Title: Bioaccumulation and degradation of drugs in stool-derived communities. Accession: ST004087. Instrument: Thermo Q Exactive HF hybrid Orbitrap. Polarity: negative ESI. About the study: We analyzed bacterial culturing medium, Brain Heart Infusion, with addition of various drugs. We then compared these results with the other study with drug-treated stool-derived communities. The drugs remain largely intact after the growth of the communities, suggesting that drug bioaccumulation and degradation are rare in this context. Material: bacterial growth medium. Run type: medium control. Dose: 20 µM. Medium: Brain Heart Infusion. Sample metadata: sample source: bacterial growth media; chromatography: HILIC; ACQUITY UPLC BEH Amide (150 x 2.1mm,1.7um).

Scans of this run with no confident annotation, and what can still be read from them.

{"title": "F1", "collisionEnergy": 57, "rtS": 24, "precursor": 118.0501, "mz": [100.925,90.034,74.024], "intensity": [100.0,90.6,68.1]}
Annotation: Tentative composition C4H8NO3-.

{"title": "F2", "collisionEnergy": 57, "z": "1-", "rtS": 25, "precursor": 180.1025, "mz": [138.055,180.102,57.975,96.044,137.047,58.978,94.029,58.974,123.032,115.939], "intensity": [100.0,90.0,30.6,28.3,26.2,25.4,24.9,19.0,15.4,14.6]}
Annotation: Ion C10H14NO2-, likely [M-H]- of C10H15NO2; structure open. Estimated probability 0.89.
Fragment ions: 180.102 precursor; 138.055 C7H8NO2-; 96.044 C5H6NO-; 94.029 C5H4NO-

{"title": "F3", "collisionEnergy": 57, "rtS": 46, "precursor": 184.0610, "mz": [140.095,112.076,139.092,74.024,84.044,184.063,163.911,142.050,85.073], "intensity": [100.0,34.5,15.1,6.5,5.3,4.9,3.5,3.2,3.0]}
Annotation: Ion formula C8H10NO4-; adduct and structure open. The spectrum may be mixed.

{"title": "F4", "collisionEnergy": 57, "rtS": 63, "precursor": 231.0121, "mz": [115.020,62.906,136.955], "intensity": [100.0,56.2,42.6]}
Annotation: Tentatively Succinic acid, O=C(O)CCC(=O)O (C4H6O4, [M+CF3COO]-). This ion alone may not settle the call. Estimated probability 0.56.

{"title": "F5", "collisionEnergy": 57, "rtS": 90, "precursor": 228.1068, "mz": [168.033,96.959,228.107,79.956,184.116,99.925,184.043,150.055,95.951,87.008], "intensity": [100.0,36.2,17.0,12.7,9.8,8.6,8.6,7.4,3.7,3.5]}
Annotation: Ion formula C10H15N2O4-; adduct and structure open. What was isolated is the M+1 isotope of that ion. The spectrum may be mixed.

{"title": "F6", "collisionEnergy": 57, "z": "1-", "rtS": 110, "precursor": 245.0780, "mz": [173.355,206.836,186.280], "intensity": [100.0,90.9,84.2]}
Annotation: Ion formula C9H13N2O6-; adduct and structure open. A better scan would help confirm this. Some main peaks are unassigned, so the spectrum may be mixed.

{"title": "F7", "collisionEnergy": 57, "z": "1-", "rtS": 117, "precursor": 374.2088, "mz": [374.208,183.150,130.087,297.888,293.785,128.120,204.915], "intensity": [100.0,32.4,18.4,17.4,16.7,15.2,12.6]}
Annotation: Ion C20H28N3O4-, likely [M-H]- of C20H29N3O4; structure open. Estimated probability 0.74.
Possible structures for C20H29N3O4 [M-H]- (probability): 46% Phe-Pro-Ile, CCC(C)C(NC(=O)C1CCCN1C(=O)C(N)Cc1ccccc1)C(=O)O; 54% something else
Fragment ions: 374.208 precursor; 183.150 C10H19N2O-; 130.087 C6H12NO2-

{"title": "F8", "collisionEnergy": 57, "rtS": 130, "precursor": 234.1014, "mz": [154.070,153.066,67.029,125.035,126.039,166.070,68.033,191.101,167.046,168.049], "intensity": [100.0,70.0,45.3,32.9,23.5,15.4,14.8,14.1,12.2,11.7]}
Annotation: No formula scored well. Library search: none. The spectrum may be mixed.
